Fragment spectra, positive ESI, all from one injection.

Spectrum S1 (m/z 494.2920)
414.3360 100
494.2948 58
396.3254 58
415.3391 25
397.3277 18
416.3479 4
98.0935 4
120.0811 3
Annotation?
Likely formula C27H43NO5S ([M+H]+, ion C27H44NO5S+). Estimated probability 0.80. Retention 2.9 min.
Peak assignments: 414.3360 = C27H44NO2+ | 396.3254 = C27H42NO+

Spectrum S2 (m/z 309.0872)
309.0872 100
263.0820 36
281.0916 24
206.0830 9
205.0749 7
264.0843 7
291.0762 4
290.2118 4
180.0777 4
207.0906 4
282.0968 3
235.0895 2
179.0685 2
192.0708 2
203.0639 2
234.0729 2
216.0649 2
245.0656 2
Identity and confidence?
Tentatively Flazin, O=C(O)c1cc2c([nH]c3ccccc32)c(-c2ccc(CO)o2)n1 (C17H12N2O4, [M+H]+). Estimated probability 0.50. Retention 2.9 min.
Peak assignments: 309.0872 = C17H13N2O4+ (precursor) | 291.0762 = C17H11N2O3+ | 281.0916 = C16H13N2O3+ | 263.0820 = C16H11N2O2+ | 216.0649 = C12H10NO3+ | 207.0906 = C14H11N2+ | 206.0830 = C14H10N2+• | 205.0749 = C14H9N2+
Candidates for C17H12N2O4 [M+H]+, with the chance of each: Flazin, O=C(O)c1cc2c([nH]c3ccccc32)c(-c2ccc(CO)o2)n1 0.50 | O=C1c2ncccc2-c2[nH]c(=O)c3cc(CO)c(CO)cc3c21 0.03 | none of these 0.47

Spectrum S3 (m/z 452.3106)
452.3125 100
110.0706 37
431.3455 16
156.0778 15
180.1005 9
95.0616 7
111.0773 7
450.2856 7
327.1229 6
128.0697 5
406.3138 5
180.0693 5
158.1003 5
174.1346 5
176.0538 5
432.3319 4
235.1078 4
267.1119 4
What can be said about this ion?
Likely formula C24H41N3O5 ([M+H]+, ion C24H42N3O5+). A better scan would help confirm this. Estimated probability 0.89. Retention 2.9 min.
Peak assignments: 452.3125 = C24H42N3O5+ (precursor) | 235.1078 = C12H15N2O3+ | 180.1005 = C10H14NO2+ | 176.0538 = C6H10NO5+ | 128.0697 = C6H10NO2+ | 110.0706 = C5H8N3+
Candidates for C24H41N3O5 [M+H]+, with the chance of each: O=C(O)CCCCCCCCCCCCCCCCC(=O)NC(Cc1cnc[nH]1)C(=O)O (in silico) 0.11 | O=C(CCCCCCCC1OC1CCCCCCCCO)NC(Cc1cnc[nH]1)C(=O)O (in silico) 0.04 | none of these 0.85

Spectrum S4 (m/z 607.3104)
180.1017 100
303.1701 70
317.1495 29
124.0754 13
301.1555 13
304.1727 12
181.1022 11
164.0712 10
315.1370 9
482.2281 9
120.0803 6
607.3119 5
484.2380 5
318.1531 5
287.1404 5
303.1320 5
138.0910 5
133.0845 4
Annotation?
Likely formula C33H42N4O7 ([M+H]+, ion C33H43N4O7+). Estimated probability 0.85. Retention 2.9 min.
Peak assignments: 607.3119 = C33H43N4O7+ (precursor) | 317.1495 = C17H21N2O4+ | 315.1370 = C22H19O2+ | 303.1701 = C17H23N2O3+ | 303.1320 = C16H19N2O4+ | 301.1555 = C17H21N2O3+ | 180.1017 = C10H14NO2+ | 164.0712 = C9H10NO2+ | 138.0910 = C8H12NO+ | 124.0754 = C7H10NO+ | 120.0803 = C8H10N+

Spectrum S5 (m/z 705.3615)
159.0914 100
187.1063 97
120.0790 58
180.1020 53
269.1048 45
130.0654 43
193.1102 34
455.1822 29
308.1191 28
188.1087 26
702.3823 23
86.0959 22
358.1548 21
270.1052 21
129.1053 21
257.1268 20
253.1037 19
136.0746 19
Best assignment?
By mass alone: 130.0654 C9H8N+, 86.0959 C5H12N+. Retention 3.0 min.

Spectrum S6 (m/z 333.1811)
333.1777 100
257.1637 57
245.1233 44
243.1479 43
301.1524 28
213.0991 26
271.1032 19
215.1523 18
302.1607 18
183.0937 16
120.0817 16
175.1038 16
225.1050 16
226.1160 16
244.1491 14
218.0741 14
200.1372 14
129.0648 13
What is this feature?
Ion formula probably C18H25N2O4+. Retention 3.0 min.

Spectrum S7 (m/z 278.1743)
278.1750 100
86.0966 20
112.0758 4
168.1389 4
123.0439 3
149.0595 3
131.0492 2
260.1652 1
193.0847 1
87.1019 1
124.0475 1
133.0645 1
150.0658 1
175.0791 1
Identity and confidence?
Likely O=C(CCCCc1ccc(O)c(O)c1)N1CCCCC1 (C16H23NO3, [M+H]+). Class: Piperidines. Estimated probability 0.78. Retention 3.0 min.
Peak assignments: 278.1750 = C16H24NO3+ (precursor) | 260.1652 = C16H22NO2+ | 193.0847 = C11H13O3+ (piece *C(=O)CCCCc1ccc(O)c(O)c1) | 168.1389 = C10H18NO+ (piece *CCCCC(=O)N1CCCCC1) | 149.0595 = C9H9O2+ | 131.0492 = C9H7O+ | 123.0439 = C7H7O2+ (piece *Cc1ccc(O)c(O)c1) | 112.0758 = C6H10NO+ (piece *C(=O)N1CCCCC1) | 86.0966 = C5H12N+ (piece *N1CCCCC1)
Candidates for C16H23NO3 [M+H]+, with the chance of each: O=C(CCCCc1ccc(O)c(O)c1)N1CCCCC1 0.78 | none of these 0.22

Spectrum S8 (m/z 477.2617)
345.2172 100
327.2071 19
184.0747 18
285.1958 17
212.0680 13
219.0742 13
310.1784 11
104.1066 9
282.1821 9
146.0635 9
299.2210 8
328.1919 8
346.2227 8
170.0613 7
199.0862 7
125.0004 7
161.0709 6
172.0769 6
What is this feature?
Mass differences fit C5H8O4 to 345.2172. By mass alone: 104.1066 C5H14NO+. Retention 3.0 min.

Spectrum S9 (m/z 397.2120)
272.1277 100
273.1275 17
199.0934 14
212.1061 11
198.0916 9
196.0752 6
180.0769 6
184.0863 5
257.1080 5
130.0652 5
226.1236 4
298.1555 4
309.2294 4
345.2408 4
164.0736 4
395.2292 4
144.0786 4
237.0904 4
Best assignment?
Likely formula C23H28N2O4 ([M+H]+, ion C23H29N2O4+). Estimated probability 0.71. Retention 3.0 min.
Peak assignments: 273.1275 = C20H17O+ | 272.1277 = C16H18NO3+ | 226.1236 = C15H16NO+ | 212.1061 = C14H14NO+ | 198.0916 = C13H12NO+ | 196.0752 = C13H10NO+ | 130.0652 = C9H8N+

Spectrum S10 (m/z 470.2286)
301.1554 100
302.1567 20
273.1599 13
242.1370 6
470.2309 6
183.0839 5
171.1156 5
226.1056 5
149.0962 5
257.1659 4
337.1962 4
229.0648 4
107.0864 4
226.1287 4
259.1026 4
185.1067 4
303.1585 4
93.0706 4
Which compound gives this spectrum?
Formula candidates: C25H32N3O6+ 0.13. Retention 3.0 min.

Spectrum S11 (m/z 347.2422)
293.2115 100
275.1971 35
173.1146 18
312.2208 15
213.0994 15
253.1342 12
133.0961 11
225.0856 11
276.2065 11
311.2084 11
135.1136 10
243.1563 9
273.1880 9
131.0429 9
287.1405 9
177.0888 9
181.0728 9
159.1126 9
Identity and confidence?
Likely formula C18H34O6 ([M+H]+, ion C18H35O6+). Some main peaks are unassigned, so the spectrum may be mixed. Retention 3.1 min.

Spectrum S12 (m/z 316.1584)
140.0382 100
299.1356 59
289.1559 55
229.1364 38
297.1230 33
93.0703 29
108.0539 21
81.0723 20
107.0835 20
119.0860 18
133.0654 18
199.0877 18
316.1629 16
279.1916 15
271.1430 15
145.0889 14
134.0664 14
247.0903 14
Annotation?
By mass alone: 119.0860 C9H11+, 93.0703 C7H9+. Retention 3.1 min.

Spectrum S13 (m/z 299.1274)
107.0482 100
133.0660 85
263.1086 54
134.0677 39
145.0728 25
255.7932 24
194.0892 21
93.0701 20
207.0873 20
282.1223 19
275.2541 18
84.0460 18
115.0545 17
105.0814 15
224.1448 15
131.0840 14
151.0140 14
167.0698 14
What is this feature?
Likely Enterolactone, O=C1OCC(Cc2cccc(O)c2)C1Cc1cccc(O)c1 or a close isomer (C18H18O4, [M+H]+). Retention 3.1 min.

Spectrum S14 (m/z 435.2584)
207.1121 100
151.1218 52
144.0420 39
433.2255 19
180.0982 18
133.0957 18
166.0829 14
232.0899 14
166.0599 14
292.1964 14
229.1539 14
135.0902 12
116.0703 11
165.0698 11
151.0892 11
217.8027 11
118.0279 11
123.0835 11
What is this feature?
By mass alone: 133.0957 C5H13N2O2+, 116.0703 C5H10NO2+. Retention 3.1 min.

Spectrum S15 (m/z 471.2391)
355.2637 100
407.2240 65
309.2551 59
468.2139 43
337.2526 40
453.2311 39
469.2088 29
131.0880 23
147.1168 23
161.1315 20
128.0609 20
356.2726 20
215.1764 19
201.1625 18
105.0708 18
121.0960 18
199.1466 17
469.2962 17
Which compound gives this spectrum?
The ion is C24H39O7S+. A better scan would help confirm this. Estimated probability 0.94. Retention 3.1 min.
Peak assignments: 453.2311 = C24H37O6S+ | 407.2240 = C23H35O4S+ | 355.2637 = C21H39O2S+ | 337.2526 = C21H37OS+ | 309.2551 = C23H33+ | 201.1625 = C15H21+ | 199.1466 = C15H19+ | 161.1315 = C12H17+ | 147.1168 = C11H15+ | 131.0880 = C7H15S+ | 128.0609 = C10H8+•

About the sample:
Sample origin: Homo sapiens
Instrument: maXis
Material: feces
Clinical group: healthy
Method: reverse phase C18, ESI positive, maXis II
Extract: methanol-water (1:1)
Study: twin study
MassIVE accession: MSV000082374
